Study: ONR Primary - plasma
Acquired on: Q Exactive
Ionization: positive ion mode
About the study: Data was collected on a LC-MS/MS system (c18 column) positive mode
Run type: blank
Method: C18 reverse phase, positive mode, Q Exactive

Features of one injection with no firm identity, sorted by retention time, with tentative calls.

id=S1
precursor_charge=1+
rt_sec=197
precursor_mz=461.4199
57.034:5 (C3H5O+)
57.070:87 (C4H9+)
59.050:49 (C3H7O+)
69.070:5 (C5H9+)
71.086:100 (C5H11+)
83.086:6 (C6H11+)
85.101:80 (C6H13+)
99.117:9 (C7H15+)
117.091:15 (C6H13O2+)
149.023:17
END
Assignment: Tentative composition C27H57O5+. (p = 0.69).
Chance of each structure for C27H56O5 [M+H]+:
- CCCCCCCCCCCCCCCOCC(C)OCC(C)OCC(C)OCC(C)O (in silico), p=0.15
- something else, p=0.85

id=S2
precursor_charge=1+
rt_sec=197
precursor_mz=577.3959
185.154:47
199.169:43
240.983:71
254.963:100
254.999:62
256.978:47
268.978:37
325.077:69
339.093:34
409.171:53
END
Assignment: Not annotated.

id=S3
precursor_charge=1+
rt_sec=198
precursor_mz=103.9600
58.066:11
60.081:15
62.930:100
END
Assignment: Unknown.

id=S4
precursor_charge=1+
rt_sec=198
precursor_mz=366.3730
57.070:52 (C4H9+)
69.070:63 (C5H9+)
71.086:38 (C5H11+)
81.070:38 (C6H9+)
83.086:65 (C6H11+)
95.086:42 (C7H11+)
97.101:63 (C7H13+)
135.117:31 (C10H15+)
326.341:100 (C21H44NO+ (C3H4 lost))
366.373:64 (C24H48NO+ (precursor))
END
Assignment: Ion C24H48NO+, likely [M+H]+ of C24H47NO; structure open. Class: Fatty Acyls. (p = 0.95)

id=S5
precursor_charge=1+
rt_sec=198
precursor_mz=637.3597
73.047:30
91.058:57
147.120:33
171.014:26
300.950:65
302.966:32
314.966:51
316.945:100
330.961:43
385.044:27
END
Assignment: No annotation.

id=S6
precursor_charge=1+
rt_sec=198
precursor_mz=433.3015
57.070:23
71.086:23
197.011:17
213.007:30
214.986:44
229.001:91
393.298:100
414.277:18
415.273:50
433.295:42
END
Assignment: Fragments with one fitting formula: 71.086 C5H11+, 57.070 C4H9+.

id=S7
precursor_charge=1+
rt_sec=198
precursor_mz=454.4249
57.070:100 (C4H9+)
69.070:54 (C5H9+)
71.086:83 (C5H11+)
81.070:68 (C6H9+)
83.086:60 (C6H11+)
95.085:83 (C7H11+)
97.101:68 (C7H13+)
181.159:53 (C12H21O+)
198.185:51 (C12H24NO+)
226.216:72 (C14H28NO+)
END
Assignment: Ion C28H56NO3+, likely [M+H]+ of C28H55NO3; structure open. (p = 0.84)

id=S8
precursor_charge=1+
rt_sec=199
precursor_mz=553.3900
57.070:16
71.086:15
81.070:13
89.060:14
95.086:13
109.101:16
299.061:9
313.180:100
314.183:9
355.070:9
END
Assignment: Fragments with one fitting formula: 109.101 C8H13+, 95.086 C7H11+, 89.060 C4H9O2+, 81.070 C6H9+, 71.086 C5H11+, 57.070 C4H9+.

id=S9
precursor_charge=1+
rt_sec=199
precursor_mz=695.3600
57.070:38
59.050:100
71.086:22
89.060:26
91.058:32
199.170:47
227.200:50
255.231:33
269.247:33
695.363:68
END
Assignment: Fragments with one fitting formula: 89.060 C4H9O2+, 71.086 C5H11+, 59.050 C3H7O+, 57.070 C4H9+. Formula candidates: C40H55O8S+ (score 0.26, explains 91%); C34H56NaO13+ (score 0.09, explains 85%).

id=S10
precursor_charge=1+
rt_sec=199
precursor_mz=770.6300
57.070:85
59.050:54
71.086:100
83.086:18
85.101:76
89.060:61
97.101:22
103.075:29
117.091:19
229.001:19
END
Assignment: Fragments with one fitting formula: 117.091 C6H13O2+, 103.075 C5H11O2+, 97.101 C7H13+, 89.060 C4H9O2+, 85.101 C6H13+, 83.086 C6H11+, 71.086 C5H11+, 59.050 C3H7O+, 57.070 C4H9+.

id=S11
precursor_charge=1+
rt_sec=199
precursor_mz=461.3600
57.070:96 (C4H9+)
59.050:13 (C3H7O+)
71.086:100 (C5H11+)
81.070:11 (C6H9+)
83.086:9 (C6H11+)
85.101:91 (C6H13+)
95.086:13 (C7H11+)
99.117:13 (C7H15+)
109.101:8 (C8H13+)
149.023:85 (C8H5O3+)
END
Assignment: Tentatively CC(C)CCCCCCCCOC(=O)c1ccccc1C(=O)OCCCCCCCC(C)C or a related isomer (C29H48O4, [M+H]+). (p = 0.51).
Chance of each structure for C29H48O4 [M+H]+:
- CC(C)CCCCCCCCOC(=O)c1ccccc1C(=O)OCCCCCCCC(C)C, p=0.16
- 1-O-decyl 2-O-undecyl benzene-1,2-dicarboxylate, CCCCCCCCCCCOC(=O)c1ccccc1C(=O)OCCCCCCCCCC, p=0.08
- CC(C)CCCCCCCCCCOC(=O)c1ccccc1C(=O)OCCCCCC(C)C, p=0.05
- 1-O-decyl 2-O-(9-methyldecyl) benzene-1,2-dicarboxylate, CCCCCCCCCCOC(=O)c1ccccc1C(=O)OCCCCCCCCC(C)C, p=0.04
- 2-O-(8-methylnonyl) 1-O-undecyl benzene-1,2-dicarboxylate, CCCCCCCCCCCOC(=O)c1ccccc1C(=O)OCCCCCCCC(C)C, p=0.03
- something else, p=0.64

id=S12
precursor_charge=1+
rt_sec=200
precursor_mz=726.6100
57.070:84 (C4H9+)
59.050:44 (C3H7O+)
69.070:20 (C5H9+)
71.086:93 (C5H11+)
83.086:21 (C6H11+)
85.101:59 (C6H13+)
89.060:100
97.101:21 (C7H13+)
111.117:19 (C8H15+)
133.086:19
END
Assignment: Ion C39H84NO10+, likely [M+NH4]+ of C39H80O10; structure open. (p = 0.88).
Chance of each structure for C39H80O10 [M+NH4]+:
- CCCCCCCCCCCCOCC(C)OCC(C)OCC(C)OCC(C)OCC(C)OCC(C)OCC(C)OCC(C)OCC(C)O (in silico), p=0.13
- CCCCCCCCCCCCOC(C)COC(C)COC(C)COC(C)COC(C)COC(C)COC(C)COC(C)COC(C)CO, p=0.10
- something else, p=0.77

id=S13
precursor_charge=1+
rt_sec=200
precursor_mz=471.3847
57.070:6 (C4H9+)
81.070:7 (C6H9+)
147.080:6 (C10H11O+)
165.091:28 (C10H13O2+)
171.014:8
205.122:13 (C13H17O2+)
207.102:100 (C12H15O3+)
208.105:6
247.133:28 (C15H19O3+)
380.317:7
END
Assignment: Ion C31H51O3+, likely [M+H]+ of C31H50O3; structure open. (p = 0.73).
Chance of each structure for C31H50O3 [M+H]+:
- CCCCCCCCCCCCCC=CCC1(C)CCc2c(C)c(OC(C)=O)c(C)c(C)c2O1, p=0.10
- CC(=O)Oc1c(C)c(C)c2c(c1C)CCC(C)(C=CCC(C)CCCC(C)CCCC(C)C)O2 (in silico), p=0.08
- something else, p=0.82

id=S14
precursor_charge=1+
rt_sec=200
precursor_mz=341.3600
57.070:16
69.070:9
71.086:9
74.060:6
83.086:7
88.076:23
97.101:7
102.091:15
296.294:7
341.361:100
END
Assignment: Fragments with one fitting formula: 102.091 C5H12NO+, 97.101 C7H13+, 88.076 C4H10NO+, 83.086 C6H11+, 74.060 C3H8NO+, 71.086 C5H11+, 69.070 C5H9+, 57.070 C4H9+.

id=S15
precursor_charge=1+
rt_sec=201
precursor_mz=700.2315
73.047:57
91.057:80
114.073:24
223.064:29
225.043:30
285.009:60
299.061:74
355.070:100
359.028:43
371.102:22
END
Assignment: Likely siloxane background ion. (p = 0.95)
